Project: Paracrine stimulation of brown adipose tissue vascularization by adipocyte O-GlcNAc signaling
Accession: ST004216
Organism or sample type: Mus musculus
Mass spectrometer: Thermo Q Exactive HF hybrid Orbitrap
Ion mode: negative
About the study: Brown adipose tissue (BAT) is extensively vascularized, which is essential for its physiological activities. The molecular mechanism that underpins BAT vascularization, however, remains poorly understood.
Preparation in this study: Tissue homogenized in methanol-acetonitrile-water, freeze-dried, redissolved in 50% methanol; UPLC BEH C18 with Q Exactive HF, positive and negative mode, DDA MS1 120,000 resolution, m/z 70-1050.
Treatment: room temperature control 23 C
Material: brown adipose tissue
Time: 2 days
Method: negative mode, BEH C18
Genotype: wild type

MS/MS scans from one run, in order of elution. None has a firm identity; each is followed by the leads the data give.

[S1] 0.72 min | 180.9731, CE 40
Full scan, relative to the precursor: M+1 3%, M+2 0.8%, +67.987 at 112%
68.9957 [24.3] CF3- loss of C2HNaO4; 78.9590 [3.9]; 86.9864 [16.3] CHFNaO2- loss of C2F2O2; 96.9697 [7.7]; 112.9857 [100.0] C2F3O2- loss of CHNaO2
Best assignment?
Likely Trifluoroacetic acid, O=C(O)C(F)(F)F (C2HF3O2, [M-H+HCOONa]-). This ion alone may not settle the call. Confidence 0.77.

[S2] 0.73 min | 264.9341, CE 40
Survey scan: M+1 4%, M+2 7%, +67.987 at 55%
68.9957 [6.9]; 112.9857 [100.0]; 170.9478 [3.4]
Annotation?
Likely salt cluster ion: C4H4O8Na2K-. Confidence 0.96.

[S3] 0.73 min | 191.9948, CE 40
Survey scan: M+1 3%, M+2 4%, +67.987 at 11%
79.9573 [13.4]; 124.0075 [100.0] C2H6NO3S- taurine
Which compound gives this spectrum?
[M-H+HCOONa]- of C2H7NO3S: Taurine, NCCS(=O)(=O)O. This ion alone may not settle the call. Confidence 0.90.

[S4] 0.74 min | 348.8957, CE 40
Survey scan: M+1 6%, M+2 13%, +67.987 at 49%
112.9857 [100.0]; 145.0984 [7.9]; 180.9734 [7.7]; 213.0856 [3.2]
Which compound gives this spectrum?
Likely salt cluster ion: C5H3O8F3NaK2-. Confidence 0.91.

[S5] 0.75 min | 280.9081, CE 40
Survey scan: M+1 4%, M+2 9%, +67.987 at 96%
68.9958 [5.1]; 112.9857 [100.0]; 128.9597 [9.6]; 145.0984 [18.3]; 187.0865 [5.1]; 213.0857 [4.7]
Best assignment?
Likely salt cluster ion: C4H4O8NaK2-. Confidence 0.94.

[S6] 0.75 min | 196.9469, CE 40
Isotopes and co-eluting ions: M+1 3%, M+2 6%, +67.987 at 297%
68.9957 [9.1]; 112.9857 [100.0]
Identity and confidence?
Likely salt cluster ion: C3H3O6NaK-. Confidence 0.97.

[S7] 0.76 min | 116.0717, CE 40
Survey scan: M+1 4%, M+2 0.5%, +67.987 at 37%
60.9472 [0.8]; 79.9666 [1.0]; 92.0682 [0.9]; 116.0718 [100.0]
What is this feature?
Composition C5H10NO2-; not identified further.

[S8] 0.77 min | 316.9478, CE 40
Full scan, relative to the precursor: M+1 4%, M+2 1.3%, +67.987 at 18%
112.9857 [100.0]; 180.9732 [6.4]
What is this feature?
Likely salt cluster ion: C5HO6F6Na2-. Confidence 0.95.

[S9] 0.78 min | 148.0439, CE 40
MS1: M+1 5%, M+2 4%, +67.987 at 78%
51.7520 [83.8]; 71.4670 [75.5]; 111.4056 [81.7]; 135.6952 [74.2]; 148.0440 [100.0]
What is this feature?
Ion formula probably C5H10NO2S-. This scan alone may not settle the call. Much of the strong signal is not assigned to this ion.

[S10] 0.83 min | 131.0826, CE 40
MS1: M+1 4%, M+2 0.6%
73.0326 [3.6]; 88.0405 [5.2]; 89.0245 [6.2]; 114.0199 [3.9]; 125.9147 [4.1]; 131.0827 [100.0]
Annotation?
Ion formula probably C5H11N2O2-.

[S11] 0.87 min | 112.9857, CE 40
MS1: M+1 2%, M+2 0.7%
68.9957 [100.0] CF3- loss of CO2; 112.9856 [3.2] C2F3O2- (precursor)
What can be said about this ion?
Composition C2F3O2-; not identified further. Likely class: Carboxylic acids and derivatives. This scan alone may not settle the call. Confidence 0.98.

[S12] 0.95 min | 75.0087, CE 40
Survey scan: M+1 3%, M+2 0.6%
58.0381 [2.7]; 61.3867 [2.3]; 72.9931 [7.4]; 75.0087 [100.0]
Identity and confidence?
Composition C2H3O3-; not identified further.

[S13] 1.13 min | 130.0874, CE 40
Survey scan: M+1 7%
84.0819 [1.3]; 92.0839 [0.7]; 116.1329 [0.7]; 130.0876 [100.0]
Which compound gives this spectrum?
Composition C6H12NO2-; not identified further.

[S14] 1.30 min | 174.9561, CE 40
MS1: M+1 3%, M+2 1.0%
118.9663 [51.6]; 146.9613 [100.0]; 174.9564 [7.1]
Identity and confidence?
Likely calcium adduct ion: CaC3H3O6-. This scan alone may not settle the call. Confidence 0.87.

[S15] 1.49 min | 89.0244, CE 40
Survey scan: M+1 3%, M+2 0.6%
54.9291 [3.7]; 60.9930 [8.9] CHO3- loss of C2H4; 71.0138 [4.5] C3H3O2- loss of H2O; 89.0244 [100.0] C3H5O3- (precursor)
Annotation?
Ion C3H5O3-, likely [M-H]- of C3H6O3; structure open. Confidence 0.87.
Chance of each structure for C3H6O3 [M-H]-: 0.15 Dihydroxyacetone, O=C(CO)CO | 0.85 other

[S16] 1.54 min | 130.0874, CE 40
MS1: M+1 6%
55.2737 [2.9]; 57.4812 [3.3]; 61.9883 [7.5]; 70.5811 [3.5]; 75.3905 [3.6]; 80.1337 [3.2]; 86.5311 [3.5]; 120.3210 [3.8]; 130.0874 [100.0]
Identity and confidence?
Composition C6H12NO2-; not identified further. This scan alone may not settle the call.

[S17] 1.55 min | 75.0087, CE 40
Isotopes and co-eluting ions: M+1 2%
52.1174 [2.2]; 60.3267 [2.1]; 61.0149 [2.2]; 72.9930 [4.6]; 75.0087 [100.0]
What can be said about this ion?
Composition C2H3O3-; not identified further. This scan alone may not settle the call.

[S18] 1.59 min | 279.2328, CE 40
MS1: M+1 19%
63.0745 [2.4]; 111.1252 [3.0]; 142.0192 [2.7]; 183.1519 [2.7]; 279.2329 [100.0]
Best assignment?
Ion formula probably C18H31O2-.

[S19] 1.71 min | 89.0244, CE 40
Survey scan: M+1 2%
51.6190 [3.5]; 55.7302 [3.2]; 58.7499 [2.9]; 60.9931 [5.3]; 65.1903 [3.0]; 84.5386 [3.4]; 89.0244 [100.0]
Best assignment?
Composition C3H5O3-; not identified further. This scan alone may not settle the call.
